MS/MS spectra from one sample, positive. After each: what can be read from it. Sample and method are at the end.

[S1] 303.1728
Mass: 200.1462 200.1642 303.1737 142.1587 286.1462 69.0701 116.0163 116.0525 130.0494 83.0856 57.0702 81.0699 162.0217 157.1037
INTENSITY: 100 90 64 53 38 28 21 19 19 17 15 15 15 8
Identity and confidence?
[M+H]+ of C14H26N2O3S; probably 2-[(2-octyl-1,3-thiazolidine-4-carbonyl)amino]acetic acid, CCCCCCCCC1NC(C(=O)NCC(=O)O)CS1 or a near isomer. Likely class: Carboxylic acids and derivatives. Retention 4.9 min.
Fragment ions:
  57.0702: C4H9+
  69.0701: C5H9+
  81.0699: C6H9+
  83.0856: C6H11+
  116.0163: C4H6NOS+
  116.0525: C5H10NS+
  130.0494: C5H8NO3+
  142.1587: C9H20N+
  157.1037: C9H17S+
  162.0217: C5H8NO3S+
  200.1462: C11H22NS+
  200.1642: C11H22NO2+
  286.1462: C14H24NO3S+ loss of NH3
  303.1737: C14H27N2O3S+ (precursor)
Possible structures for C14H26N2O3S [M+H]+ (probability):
  0.72 2-[(2-octyl-1,3-thiazolidine-4-carbonyl)amino]acetic acid, CCCCCCCCC1NC(C(=O)NCC(=O)O)CS1
  0.28 none of these

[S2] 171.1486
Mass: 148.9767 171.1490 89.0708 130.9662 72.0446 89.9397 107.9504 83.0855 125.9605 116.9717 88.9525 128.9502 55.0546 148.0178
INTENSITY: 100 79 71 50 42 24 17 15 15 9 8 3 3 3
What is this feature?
Tentative composition C9H19N2O+. Retention 4.9 min.

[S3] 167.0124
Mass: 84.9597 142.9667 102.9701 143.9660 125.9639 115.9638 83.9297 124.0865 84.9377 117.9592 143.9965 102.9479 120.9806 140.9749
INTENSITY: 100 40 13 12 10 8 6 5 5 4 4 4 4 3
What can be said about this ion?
Reads as inorganic or metal-containing ion. Retention 4.9 min.

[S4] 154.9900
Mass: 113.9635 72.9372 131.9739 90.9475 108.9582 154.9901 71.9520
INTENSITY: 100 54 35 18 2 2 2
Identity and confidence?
Reads as inorganic or metal-containing ion. Retention 5.0 min.

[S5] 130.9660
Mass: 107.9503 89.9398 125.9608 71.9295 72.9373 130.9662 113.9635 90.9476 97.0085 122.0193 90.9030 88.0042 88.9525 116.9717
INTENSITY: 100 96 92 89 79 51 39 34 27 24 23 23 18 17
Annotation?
Probably not a sample metabolite as such: iron adduct ion, FeC2H5NO2+. Retention 5.0 min.

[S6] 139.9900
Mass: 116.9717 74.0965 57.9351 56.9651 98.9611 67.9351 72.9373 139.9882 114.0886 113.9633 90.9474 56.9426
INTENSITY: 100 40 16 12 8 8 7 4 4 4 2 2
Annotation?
Reads as inorganic or metal-containing ion. Retention 5.0 min.

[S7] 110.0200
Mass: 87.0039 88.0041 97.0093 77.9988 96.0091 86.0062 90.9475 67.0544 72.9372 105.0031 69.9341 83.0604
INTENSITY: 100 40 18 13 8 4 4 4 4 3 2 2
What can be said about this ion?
Probably not a sample metabolite as such: magnesium adduct ion, MgC2H4N3O+. Retention 5.1 min.

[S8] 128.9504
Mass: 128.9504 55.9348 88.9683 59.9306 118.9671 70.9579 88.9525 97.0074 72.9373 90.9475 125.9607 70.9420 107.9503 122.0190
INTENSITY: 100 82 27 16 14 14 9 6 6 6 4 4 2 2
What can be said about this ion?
Reads as inorganic or metal-containing ion. Retention 5.1 min.

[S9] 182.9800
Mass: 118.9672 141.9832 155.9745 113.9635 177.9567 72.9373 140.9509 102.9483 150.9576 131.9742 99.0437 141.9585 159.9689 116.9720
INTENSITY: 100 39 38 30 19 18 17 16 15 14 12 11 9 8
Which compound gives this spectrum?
Reads as inorganic or metal-containing ion. Retention 5.1 min.

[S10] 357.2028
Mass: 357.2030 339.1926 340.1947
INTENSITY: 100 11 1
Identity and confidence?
Ion C20H30NaO4+, likely [M+Na]+ of C20H30O4; structure open. This scan alone may not settle the call. Retention 5.1 min.
Fragment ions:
  339.1926: C20H28NaO3+ loss of H2O
  357.2030: C20H30NaO4+ (precursor)

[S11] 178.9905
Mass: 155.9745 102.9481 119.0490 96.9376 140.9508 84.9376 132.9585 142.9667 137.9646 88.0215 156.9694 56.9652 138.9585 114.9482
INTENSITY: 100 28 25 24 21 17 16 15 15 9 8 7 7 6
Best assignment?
Reads as inorganic or metal-containing ion. Retention 5.1 min.

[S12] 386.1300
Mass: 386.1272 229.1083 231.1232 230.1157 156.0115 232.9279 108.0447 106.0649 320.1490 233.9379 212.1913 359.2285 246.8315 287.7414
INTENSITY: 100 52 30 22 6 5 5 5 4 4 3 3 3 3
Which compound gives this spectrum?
Fragments with one fitting formula: 108.0447 C6H6NO+, 106.0649 C7H8N+. No confident formula. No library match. Retention 5.1 min.

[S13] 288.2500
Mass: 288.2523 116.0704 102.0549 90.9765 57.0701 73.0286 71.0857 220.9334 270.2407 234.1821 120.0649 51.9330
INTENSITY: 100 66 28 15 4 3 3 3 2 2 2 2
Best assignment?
Tentative composition C16H34NO3+. Retention 5.2 min.
Fragment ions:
  57.0701: C4H9+
  71.0857: C5H11+
  73.0286: C3H5O2+
  102.0549: C4H8NO2+
  116.0704: C5H10NO2+
  288.2523: C16H34NO3+ (precursor)

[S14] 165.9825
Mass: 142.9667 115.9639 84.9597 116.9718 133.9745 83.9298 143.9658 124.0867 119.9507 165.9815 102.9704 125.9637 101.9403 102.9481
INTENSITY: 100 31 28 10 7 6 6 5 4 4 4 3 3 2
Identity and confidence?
Reads as inorganic or metal-containing ion. Retention 5.2 min.

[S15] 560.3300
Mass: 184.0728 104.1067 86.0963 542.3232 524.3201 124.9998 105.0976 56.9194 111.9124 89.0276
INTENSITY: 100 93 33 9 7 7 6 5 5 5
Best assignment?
Ion C28H51NO8P+, likely [M+H]+ of C28H50NO8P; structure open. Retention 5.2 min.
Fragment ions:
  86.0963: C5H12N+
  104.1067: C5H14NO+
  124.9998: C2H6O4P+
  184.0728: C5H15NO4P+
  542.3232: C28H49NO7P+ loss of H2O

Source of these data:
Organism: Mus musculus
Acquired on: Q Exactive
Preparation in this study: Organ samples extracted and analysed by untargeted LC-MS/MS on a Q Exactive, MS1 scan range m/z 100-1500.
This injection: sex: female
Title: ABX 3D Mouse Plates 22-28
Keywords: 3DMouse
